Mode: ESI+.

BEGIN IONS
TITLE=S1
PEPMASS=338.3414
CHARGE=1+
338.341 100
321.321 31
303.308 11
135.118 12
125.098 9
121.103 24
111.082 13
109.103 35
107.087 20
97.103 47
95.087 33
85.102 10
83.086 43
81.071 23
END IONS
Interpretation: Tentatively the lipid FA 22:1 amide (C22H43NO, [M+H]+). RT = 6.3 min

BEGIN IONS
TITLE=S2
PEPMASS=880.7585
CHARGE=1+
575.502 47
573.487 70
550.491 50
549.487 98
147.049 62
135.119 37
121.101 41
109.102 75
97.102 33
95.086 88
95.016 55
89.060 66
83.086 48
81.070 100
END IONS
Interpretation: Ion C53H102NO8+, likely [M+NH4]+ of C53H98O8; structure open. RT = 6.1 min.
Peak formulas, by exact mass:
  81.070 C6H9+
  83.086 C6H11+
  95.086 C7H11+
  97.102 C7H13+
  109.102 C8H13+
  121.101 C9H13+
  549.487 C35H65O4+

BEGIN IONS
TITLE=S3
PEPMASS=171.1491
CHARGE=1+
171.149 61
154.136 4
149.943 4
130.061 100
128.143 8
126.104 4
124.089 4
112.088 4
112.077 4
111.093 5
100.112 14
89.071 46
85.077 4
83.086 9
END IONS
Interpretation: Best ion formula, uncertain: C9H19N2O+. RT = 6.4 min

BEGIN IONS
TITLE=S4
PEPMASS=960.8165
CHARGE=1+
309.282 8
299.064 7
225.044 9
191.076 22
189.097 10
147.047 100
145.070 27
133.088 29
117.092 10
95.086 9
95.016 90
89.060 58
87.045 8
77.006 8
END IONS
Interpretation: By mass alone: 95.086 C7H11+, 89.060 C4H9O2+, 87.045 C4H7O2+. No confident formula. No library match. RT = 6.3 min

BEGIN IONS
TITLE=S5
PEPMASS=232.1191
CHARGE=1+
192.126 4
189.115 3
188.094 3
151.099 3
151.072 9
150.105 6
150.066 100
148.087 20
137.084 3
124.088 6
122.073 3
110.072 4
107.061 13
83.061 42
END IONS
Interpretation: Best ion formula, uncertain: C11H14N5O+. This ion alone may not settle the call. RT = 6.3 min.
Peak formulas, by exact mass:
  83.061 C4H7N2+
  107.061 C6H7N2+
  148.087 C8H10N3+ loss of C3H4N2O
  150.066 C7H8N3O+ loss of C4H6N2

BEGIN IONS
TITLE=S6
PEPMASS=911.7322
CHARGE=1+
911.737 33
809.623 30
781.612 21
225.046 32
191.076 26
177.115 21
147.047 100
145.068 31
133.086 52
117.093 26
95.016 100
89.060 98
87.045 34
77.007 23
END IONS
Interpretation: Best ion formula, uncertain: C55H100NaO8+. This ion alone may not settle the call. Some main peaks are unassigned, so the spectrum may be mixed. RT = 6.2 min

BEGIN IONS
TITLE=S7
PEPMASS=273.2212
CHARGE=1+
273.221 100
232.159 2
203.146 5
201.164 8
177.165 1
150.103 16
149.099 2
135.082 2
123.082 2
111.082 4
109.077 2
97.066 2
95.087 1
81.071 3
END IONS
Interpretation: Ion C19H29O+, likely [M+H]+ of C19H28O; structure open. RT = 6.4 min

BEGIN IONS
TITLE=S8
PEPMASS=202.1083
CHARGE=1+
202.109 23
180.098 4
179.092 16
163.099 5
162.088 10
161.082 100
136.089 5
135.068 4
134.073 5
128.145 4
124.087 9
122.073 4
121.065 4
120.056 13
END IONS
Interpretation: Ion formula C10H12N5+; adduct and structure open. This scan alone may not settle the call. RT = 6.0 min.
Peak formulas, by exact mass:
  120.056 C6H6N3+ loss of C4H6N2
  124.087 C6H10N3+ loss of C4H2N2
  161.082 C8H9N4+ loss of C2H3N
  202.109 C10H12N5+ (precursor)

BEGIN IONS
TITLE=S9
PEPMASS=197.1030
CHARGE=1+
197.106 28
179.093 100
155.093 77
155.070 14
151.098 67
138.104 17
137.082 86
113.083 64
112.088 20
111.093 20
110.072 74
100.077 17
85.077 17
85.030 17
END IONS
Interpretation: Ion C8H13N4O2+, likely [M+H]+ of C8H12N4O2; structure open. RT = 6.3 min.
Peak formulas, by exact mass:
  110.072 C5H8N3+ loss of C3H5NO2
  113.083 C4H9N4+ loss of C4H4O2
  137.082 C6H9N4+ loss of C2H4O2
  151.098 C7H11N4+ loss of CH2O2
  155.070 C6H9N3O2+•
  155.093 C6H11N4O+ loss of C2H2O
  179.093 C8H11N4O+ loss of H2O
  197.106 C8H13N4O2+ (precursor)

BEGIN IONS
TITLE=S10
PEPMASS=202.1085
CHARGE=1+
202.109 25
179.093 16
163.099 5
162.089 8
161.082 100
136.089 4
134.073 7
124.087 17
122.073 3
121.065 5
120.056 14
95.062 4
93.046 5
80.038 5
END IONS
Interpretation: Ion formula C10H12N5+; adduct and structure open. This scan alone may not settle the call. RT = 6.4 min.
Peak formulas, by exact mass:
  120.056 C6H6N3+ loss of C4H6N2
  124.087 C6H10N3+ loss of C4H2N2
  161.082 C8H9N4+ loss of C2H3N
  163.099 C8H11N4+ loss of C2HN
  202.109 C10H12N5+ (precursor)

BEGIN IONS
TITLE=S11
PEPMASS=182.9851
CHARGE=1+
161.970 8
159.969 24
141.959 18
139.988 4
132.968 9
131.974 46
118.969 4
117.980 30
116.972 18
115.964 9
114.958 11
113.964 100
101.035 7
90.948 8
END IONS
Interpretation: Likely inorganic or metal-containing ion. RT = 6.2 min

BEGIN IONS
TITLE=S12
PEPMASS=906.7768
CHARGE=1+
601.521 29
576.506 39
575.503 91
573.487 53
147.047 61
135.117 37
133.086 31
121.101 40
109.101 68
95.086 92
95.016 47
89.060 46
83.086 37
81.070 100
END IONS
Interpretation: Best ion formula, uncertain: C55H104NO8+. RT = 6.2 min.
Peak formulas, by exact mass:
  81.070 C6H9+
  83.086 C6H11+
  95.086 C7H11+
  109.101 C8H13+
  121.101 C9H13+
  135.117 C10H15+
  573.487 C37H65O4+
  575.503 C37H67O4+
  601.521 C39H69O4+

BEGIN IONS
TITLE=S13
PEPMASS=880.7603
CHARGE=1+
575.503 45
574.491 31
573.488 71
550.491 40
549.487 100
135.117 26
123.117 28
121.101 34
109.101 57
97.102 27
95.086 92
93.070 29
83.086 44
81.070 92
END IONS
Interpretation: Ion C53H102NO8+, likely [M+NH4]+ of C53H98O8; structure open. RT = 6.4 min.
Peak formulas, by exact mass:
  81.070 C6H9+
  83.086 C6H11+
  93.070 C7H9+
  95.086 C7H11+
  97.102 C7H13+
  109.101 C8H13+
  121.101 C9H13+
  123.117 C9H15+
  135.117 C10H15+
  549.487 C35H65O4+
  575.503 C37H67O4+

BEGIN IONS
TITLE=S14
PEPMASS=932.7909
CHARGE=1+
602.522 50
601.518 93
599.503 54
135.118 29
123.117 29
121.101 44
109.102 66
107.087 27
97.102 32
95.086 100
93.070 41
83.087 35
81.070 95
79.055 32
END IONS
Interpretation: Best ion formula, uncertain: C57H106NO8+. RT = 6.4 min.
Peak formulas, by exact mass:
  79.055 C6H7+
  81.070 C6H9+
  93.070 C7H9+
  95.086 C7H11+
  97.102 C7H13+
  109.102 C8H13+
  121.101 C9H13+
  123.117 C9H15+
  599.503 C39H67O4+
  601.518 C39H69O4+

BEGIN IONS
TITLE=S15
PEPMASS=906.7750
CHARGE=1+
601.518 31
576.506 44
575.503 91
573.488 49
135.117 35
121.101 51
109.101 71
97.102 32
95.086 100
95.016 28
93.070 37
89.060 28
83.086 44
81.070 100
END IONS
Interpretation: Best ion formula, uncertain: C55H104NO8+. RT = 6.3 min.
Peak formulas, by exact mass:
  81.070 C6H9+
  83.086 C6H11+
  93.070 C7H9+
  95.086 C7H11+
  97.102 C7H13+
  109.101 C8H13+
  121.101 C9H13+
  135.117 C10H15+
  573.488 C37H65O4+
  575.503 C37H67O4+
  601.518 C39H69O4+

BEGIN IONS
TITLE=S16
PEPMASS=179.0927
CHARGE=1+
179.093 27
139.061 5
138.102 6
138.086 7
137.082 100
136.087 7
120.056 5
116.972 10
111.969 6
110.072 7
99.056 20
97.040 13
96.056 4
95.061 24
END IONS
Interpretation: Ion C8H11N4O+, likely [M+H]+ of C8H10N4O; structure open. RT = 6.2 min.
Peak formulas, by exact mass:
  95.061 C5H7N2+ loss of C3H4N2O
  96.056 C4H6N3+ loss of C4H5NO
  97.040 C4H5N2O+ loss of C4H6N2
  99.056 C4H7N2O+ loss of C4H4N2
  110.072 C5H8N3+ loss of C3H3NO
  120.056 C6H6N3+ loss of C2H5NO
  136.087 C7H10N3+ loss of HNCO
  137.082 C6H9N4+ loss of C2H2O
  139.061 C5H7N4O+ loss of C3H4
  179.093 C8H11N4O+ (precursor)

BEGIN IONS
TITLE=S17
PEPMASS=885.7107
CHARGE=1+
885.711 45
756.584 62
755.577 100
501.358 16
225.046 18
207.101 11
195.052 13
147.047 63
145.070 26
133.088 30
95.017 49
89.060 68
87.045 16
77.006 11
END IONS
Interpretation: Best ion formula, uncertain: C53H98NaO8+. This ion alone may not settle the call. RT = 6.4 min

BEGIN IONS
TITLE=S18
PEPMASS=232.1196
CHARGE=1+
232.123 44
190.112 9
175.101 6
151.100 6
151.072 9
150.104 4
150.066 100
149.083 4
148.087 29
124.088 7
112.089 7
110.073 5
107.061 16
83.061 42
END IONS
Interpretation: Best ion formula, uncertain: C11H14N5O+. This ion alone may not settle the call. RT = 6.4 min.
Peak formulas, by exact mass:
  83.061 C4H7N2+
  107.061 C6H7N2+
  148.087 C8H10N3+ loss of C3H4N2O
  149.083 C7H9N4+ loss of C4H5NO
  150.066 C7H8N3O+ loss of C4H6N2
  150.104 C8H12N3+ loss of C3H2N2O

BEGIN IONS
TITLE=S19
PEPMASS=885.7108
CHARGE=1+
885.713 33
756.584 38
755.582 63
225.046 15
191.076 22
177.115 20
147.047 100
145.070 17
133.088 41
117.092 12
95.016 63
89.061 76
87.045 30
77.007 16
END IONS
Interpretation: Best ion formula, uncertain: C53H98NaO8+. This ion alone may not settle the call. Some main peaks are unassigned, so the spectrum may be mixed. RT = 6.3 min

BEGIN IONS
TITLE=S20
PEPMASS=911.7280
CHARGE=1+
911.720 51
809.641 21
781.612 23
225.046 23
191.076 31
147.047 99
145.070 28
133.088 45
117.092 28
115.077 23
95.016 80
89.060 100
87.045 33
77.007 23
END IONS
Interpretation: By mass alone: 89.060 C4H9O2+. No confident formula. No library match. RT = 6.3 min

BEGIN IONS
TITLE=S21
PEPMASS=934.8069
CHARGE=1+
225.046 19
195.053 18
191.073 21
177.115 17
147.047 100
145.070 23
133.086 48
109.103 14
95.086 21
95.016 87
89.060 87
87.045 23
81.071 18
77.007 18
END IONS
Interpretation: Best ion formula, uncertain: C57H108NO8+. This scan alone may not settle the call. RT = 6.2 min

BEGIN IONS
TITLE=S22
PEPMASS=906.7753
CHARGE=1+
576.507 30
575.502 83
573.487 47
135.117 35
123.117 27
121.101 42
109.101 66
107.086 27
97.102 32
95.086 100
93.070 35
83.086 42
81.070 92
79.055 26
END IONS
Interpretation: Best ion formula, uncertain: C55H104NO8+. RT = 6.1 min.
Peak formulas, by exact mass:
  79.055 C6H7+
  81.070 C6H9+
  83.086 C6H11+
  93.070 C7H9+
  95.086 C7H11+
  97.102 C7H13+
  107.086 C8H11+
  109.101 C8H13+
  121.101 C9H13+
  123.117 C9H15+
  135.117 C10H15+
  573.487 C37H65O4+
  575.502 C37H67O4+

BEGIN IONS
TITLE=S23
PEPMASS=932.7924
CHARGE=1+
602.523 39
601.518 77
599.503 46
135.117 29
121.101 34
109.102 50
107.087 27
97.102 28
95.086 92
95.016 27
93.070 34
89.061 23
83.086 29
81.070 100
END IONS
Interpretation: Best ion formula, uncertain: C57H106NO8+. RT = 6.1 min.
Peak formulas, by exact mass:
  81.070 C6H9+
  83.086 C6H11+
  93.070 C7H9+
  95.086 C7H11+
  97.102 C7H13+
  109.102 C8H13+
  121.101 C9H13+
  135.117 C10H15+
  599.503 C39H67O4+
  601.518 C39H69O4+

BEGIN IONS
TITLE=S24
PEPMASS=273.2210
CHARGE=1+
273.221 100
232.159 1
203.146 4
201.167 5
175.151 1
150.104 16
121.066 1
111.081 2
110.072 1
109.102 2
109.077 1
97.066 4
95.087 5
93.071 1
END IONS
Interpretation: Best ion formula, uncertain: C19H29O+. This scan alone may not settle the call. RT = 6.3 min.
Peak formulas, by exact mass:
  97.066 C6H9O+
  109.102 C8H13+
  111.081 C7H11O+
  150.104 C10H14O+•
  273.221 C19H29O+ (precursor)

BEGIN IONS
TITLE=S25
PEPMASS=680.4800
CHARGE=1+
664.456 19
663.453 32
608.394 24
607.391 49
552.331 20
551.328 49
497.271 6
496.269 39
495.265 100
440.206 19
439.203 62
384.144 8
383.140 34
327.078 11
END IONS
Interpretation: [M+NH4]+ of C42H63O4P, probably Tris(2,4-di-tert-butylphenyl)phosphate, CC(C)(C)c1ccc(OP(=O)(Oc2ccc(C(C)(C)C)cc2C(C)(C)C)Oc2ccc(C(C)(C)C)cc2C(C)(C)C)c(C(C)(C)C)c1. Likely class: Organic phosphoric acids and derivatives. RT = 6.1 min.
Peak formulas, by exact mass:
  327.078 C18H16O4P+
  383.140 C22H24O4P+
  439.203 C26H32O4P+
  495.265 C30H40O4P+
  551.328 C34H48O4P+
  607.391 C38H56O4P+ loss of C4H11N
  663.453 C42H64O4P+ loss of NH3
Candidates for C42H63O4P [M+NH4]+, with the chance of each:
  Tris(2,4-di-tert-butylphenyl)phosphate, CC(C)(C)c1ccc(OP(=O)(Oc2ccc(C(C)(C)C)cc2C(C)(C)C)Oc2ccc(C(C)(C)C)cc2C(C)(C)C)c(C(C)(C)C)c1: 86%
  not listed: 14%

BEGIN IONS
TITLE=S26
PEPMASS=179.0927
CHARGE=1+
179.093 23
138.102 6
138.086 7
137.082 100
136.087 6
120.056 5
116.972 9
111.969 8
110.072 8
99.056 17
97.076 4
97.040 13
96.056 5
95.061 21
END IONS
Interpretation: Ion C8H11N4O+, likely [M+H]+ of C8H10N4O; structure open. RT = 6.1 min.
Peak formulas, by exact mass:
  95.061 C5H7N2+ loss of C3H4N2O
  96.056 C4H6N3+ loss of C4H5NO
  97.040 C4H5N2O+ loss of C4H6N2
  97.076 C5H9N2+ loss of C3H2N2O
  99.056 C4H7N2O+ loss of C4H4N2
  110.072 C5H8N3+ loss of C3H3NO
  120.056 C6H6N3+ loss of C2H5NO
  136.087 C7H10N3+ loss of HNCO
  137.082 C6H9N4+ loss of C2H2O
  179.093 C8H11N4O+ (precursor)

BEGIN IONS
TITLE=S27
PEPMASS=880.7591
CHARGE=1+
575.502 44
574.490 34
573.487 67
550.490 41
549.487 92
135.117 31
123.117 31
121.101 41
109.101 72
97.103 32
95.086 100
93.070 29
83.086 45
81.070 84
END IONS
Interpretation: Ion C53H102NO8+, likely [M+NH4]+ of C53H98O8; structure open. RT = 6.3 min.
Peak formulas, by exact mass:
  81.070 C6H9+
  83.086 C6H11+
  93.070 C7H9+
  95.086 C7H11+
  109.101 C8H13+
  121.101 C9H13+
  123.117 C9H15+
  135.117 C10H15+
  549.487 C35H65O4+

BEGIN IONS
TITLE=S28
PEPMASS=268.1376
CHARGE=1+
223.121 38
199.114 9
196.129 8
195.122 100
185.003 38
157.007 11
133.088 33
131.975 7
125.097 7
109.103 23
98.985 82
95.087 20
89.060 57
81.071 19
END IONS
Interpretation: Best ion formula, uncertain: C10H22NO7+. This spectrum alone may not be enough to confirm it. RT = 6.3 min

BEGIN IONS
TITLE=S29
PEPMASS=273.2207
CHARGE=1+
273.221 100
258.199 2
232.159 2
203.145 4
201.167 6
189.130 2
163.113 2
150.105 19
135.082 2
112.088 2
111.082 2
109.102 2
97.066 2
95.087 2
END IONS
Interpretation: Ion C19H29O+, likely [M+H]+ of C19H28O; structure open. RT = 6.2 min.
Peak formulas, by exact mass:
  95.087 C7H11+
  97.066 C6H9O+
  109.102 C8H13+
  111.082 C7H11O+
  150.105 C10H14O+•
  163.113 C11H15O+
  203.145 C14H19O+ loss of C5H10
  273.221 C19H29O+ (precursor)

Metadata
Listed for the study as a whole: Homo sapiens, environmental samples
Mass spectrometer: Orbitrap (Q-Exactive)
Preparation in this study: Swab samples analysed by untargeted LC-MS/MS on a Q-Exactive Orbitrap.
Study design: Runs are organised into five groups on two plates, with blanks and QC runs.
Material: swab
